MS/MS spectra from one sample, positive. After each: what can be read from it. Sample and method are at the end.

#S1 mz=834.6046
+++ [above 20% of base peak]: 429.259 407.275 373.270 [C24H37O3+] 355.260 [C24H35O2+] 371.255 [C24H35O3+] 389.265 [C24H37O4+]. ++ [5-20%]: 391.283 [C24H39O4+] 374.265 431.273 [C33H35+] 390.268 430.260 424.314 591.313 372.257.
Annotation: Tentative composition C48H84NO10+. Another ion of the same compound would help confirm this. Observed at 4.9 min.

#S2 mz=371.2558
+++ [above 20% of base peak]: 197.131 [C15H17+] 211.145 335.234 [C24H31O+ (loss of 2 H2O)] 353.244 [C24H33O2+ (loss of H2O)] 171.115 [C13H15+] 157.099 185.132 [C14H17+] 133.099 227.141 [C16H19O+] 159.116 [C12H15+] 155.085 [C12H11+] 317.222 209.130 223.147 [C17H19+].
Annotation: Tentative composition C24H35O3+. Possibly formed in the source. Observed at 5.1 min.

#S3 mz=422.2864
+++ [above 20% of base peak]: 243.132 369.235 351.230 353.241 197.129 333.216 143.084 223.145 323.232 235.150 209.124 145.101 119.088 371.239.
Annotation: Tentative composition C24H40NO5+. Another ion of the same compound would help confirm this. Some main peaks are unassigned, so the spectrum may be mixed. Observed at 5.2 min.

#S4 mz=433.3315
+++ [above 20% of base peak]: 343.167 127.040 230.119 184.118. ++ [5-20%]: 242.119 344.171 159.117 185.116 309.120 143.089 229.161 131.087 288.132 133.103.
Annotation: Small ions: 159.117 C12H15+. Observed at 5.2 min.

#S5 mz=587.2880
+++ [above 20% of base peak]: 299.138 [C17H19N2O3+] 345.145 343.163 [C19H23N2O4+] 587.286 [precursor] 300.144 301.156 180.104. ++ [5-20%]: 132.083 465.232 257.167 163.075 [C10H11O2+] 178.083 466.220 [C27H32NO6+] 299.216.
Annotation: Tentative composition C33H39N4O6+. A better scan would help confirm this. Observed at 5.3 min.

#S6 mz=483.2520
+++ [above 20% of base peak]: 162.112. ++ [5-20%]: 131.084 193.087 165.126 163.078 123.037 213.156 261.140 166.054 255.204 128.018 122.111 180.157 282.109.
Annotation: No annotation. Observed at 5.6 min.

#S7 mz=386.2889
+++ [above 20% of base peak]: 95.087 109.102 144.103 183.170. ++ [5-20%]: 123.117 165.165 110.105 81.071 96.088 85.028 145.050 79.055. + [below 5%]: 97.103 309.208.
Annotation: Small ions: 123.117 C9H15+, 95.087 C7H11+, 85.028 C4H5O2+, 79.055 C6H7+. Observed at 5.7 min.

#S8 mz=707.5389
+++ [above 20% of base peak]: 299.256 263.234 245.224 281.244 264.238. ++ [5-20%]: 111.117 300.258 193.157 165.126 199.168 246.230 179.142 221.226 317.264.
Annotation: Small ions: 111.117 C8H15+. Observed at 5.9 min.

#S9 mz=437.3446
+++ [above 20% of base peak]: 158.091 [C6H12N3O2+] 175.118 [C6H15N4O2+] 437.349 [precursor] 116.070 [C5H10NO2+] 112.088 114.103 [C5H12N3+] 378.293 109.103 203.176 [C10H23N2O2+]. ++ [5-20%]: 147.114 383.330 176.117 [C10H14N3+] 191.173 [C9H23N2O2+] 95.084.
Annotation: Tentatively the lipid FA 18:2 amide of arginine (C24H44N4O3, [M+H]+). Observed at 6.5 min.

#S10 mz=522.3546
+++ [above 20% of base peak]: 184.072 [C5H15NO4P+]. ++ [5-20%]: 104.112 95.088 427.281 [C20H44O7P+ (loss of C6H9N)] 215.155 152.076 125.002 271.237 257.192 287.106 185.075 319.231 277.179 [C17H25O3+] 121.063 [C8H9O+].
Annotation: Tentative composition C26H53NO7P+. Class: Glycerophospholipids. Observed at 6.9 min.

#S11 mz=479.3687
+++ [above 20% of base peak]: 165.091 [C10H13O2+] 184.076. ++ [5-20%]: 104.107 123.042 240.097 205.124 245.155 [C16H21O2+] 219.134 121.101 [C9H13+] 166.092 235.178 161.094 190.058 203.111.
Annotation: Tentative composition C29H51O5+. A better scan would help confirm this. Observed at 6.9 min.

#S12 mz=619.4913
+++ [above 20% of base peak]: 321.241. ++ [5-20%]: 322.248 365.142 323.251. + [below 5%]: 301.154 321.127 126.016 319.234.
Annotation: Tentative composition C36H68NaO6+. Observed at 7.1 min.

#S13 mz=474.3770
+++ [above 20% of base peak]: 104.108 [C5H14NO+] 474.378 [precursor]. ++ [5-20%]: 132.098 105.107 131.086 [C10H11+] 199.108 86.100 186.020. + [below 5%]: 109.104 149.104 379.172 265.000 157.103 226.097.
Annotation: Tentative composition C26H52NO6+. Observed at 7.1 min.
Possible structures (probability): CCCCCCCCCOCCCOC1OC(C(C)OCCCN(C)C)C2OC(C)(C)OC12 as [M+H]+: 7%; CCCCCCCCCCCCCCCC(=O)OC(CCCCCCC(=O)O)CC(=O)O as [M+NH4]+ (in silico): 3%; none of these: 90%

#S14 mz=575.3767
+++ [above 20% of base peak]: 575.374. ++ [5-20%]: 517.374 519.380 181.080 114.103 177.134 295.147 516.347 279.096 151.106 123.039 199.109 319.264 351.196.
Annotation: Tentative composition C28H56NaO10+. Another ion of the same compound would help confirm this. Observed at 7.6 min.

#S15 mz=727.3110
+++ [above 20% of base peak]: 203.033 [C11H7O4+] 153.127 [C10H17O+]. ++ [5-20%]: 204.035 135.116 [C10H15+] 215.033 [C12H7O4+]. + [below 5%]: 429.227 107.086 321.235 427.228 154.132 253.097 337.147 179.107.
Annotation: Likely formula C42H46O11 ([M+H]+, ion C42H47O11+). Class: Coumarins and derivatives. Observed at 7.7 min.
Possible structures for C42H46O11 [M+H]+ (probability): Paradisin A, CC(=CCOc1c2ccoc2cc2oc(=O)ccc12)CCC(OC(C)(C)C(O)CCC(C)=CCOc1c2ccoc2cc2oc(=O)ccc12)C(C)(C)O: 50%; CC(=CCOc1c2c(cc3occc13)OC1(C=C2)OC(CCC(C)=CCOc2c3ccoc3cc3oc(=O)ccc23)C(C)(C)O1)CCC(O)C(C)(C)O: 24%; CC(=CCOc1c2c(cc3ccoc13)OC1(C=C2)OC(CCC(C)=CCOc2c3ccoc3cc3oc(=O)ccc23)C(C)(C)O1)CCC(O)C(C)(C)O: 4%; none of these: 22%

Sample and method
The study covers: Homo sapiens, Bacteria
Instrument: Orbitrap Fusion
Study design: Fecal samples from patients with ulcerative colitis of varying endoscopic severity were profiled by metabolomics and TMT metaproteomics. The design compares severity groups (UC 1 to 5) based on clinical endoscopic scores.
Preparation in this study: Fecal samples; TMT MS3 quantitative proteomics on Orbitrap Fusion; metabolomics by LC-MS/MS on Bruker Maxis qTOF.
Dataset: UC Severity Multiomics MSV000082094
